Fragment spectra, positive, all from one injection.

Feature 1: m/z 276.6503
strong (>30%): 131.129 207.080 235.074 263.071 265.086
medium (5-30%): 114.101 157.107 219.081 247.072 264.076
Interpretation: Not annotated. Observed at 198 s.

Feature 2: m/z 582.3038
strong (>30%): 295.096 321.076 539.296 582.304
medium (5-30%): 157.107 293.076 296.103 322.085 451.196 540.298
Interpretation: Likely formula C29H39N7O6 ([M+H]+, ion C29H40N7O6+). Class: 2-arylbenzofuran flavonoids. Observed at 198 s.
Peak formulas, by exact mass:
- m/z 582.304 precursor
- m/z 539.296 C28H39N6O5+
- m/z 451.196 C24H27N4O5+
- m/z 321.076 C19H13O5+
- m/z 157.107 C6H13N4O+
Candidates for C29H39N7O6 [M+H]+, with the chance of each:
- COc1cc(C2Oc3ccc(C=CC(=O)NCCCCNC(N)=O)cc3C2C(=O)NCCCCNC(=N)N)ccc1O (in silico) 0.17
- none of these 0.83

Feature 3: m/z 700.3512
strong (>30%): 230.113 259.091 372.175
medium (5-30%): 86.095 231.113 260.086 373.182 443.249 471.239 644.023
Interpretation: [M+H]+ of C30H49N7O12; a weak lead is CCC(C)C(NC(=O)C(CCC(=O)O)NC(=O)C(N)CCC(=O)O)C(=O)NC(C(=O)N1CCCC1C(=O)NC(CC(N)=O)C(=O)O)C(C)C or something close to it. Observed at 164 s.
Candidates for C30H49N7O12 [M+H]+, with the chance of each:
- CCC(C)C(NC(=O)C(CCC(=O)O)NC(=O)C(N)CCC(=O)O)C(=O)NC(C(=O)N1CCCC1C(=O)NC(CC(N)=O)C(=O)O)C(C)C 0.33
- none of these 0.67

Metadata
Species: Homo sapiens
Instrument: impact
Study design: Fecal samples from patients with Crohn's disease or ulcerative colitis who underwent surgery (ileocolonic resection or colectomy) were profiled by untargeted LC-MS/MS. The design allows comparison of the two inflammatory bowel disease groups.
Sample metadata: treatment: surgery (ileocolonic resection or colectomy); material: feces; clinical group: ulcerative colitis
Dataset: SEED Grants - IBD Fecal
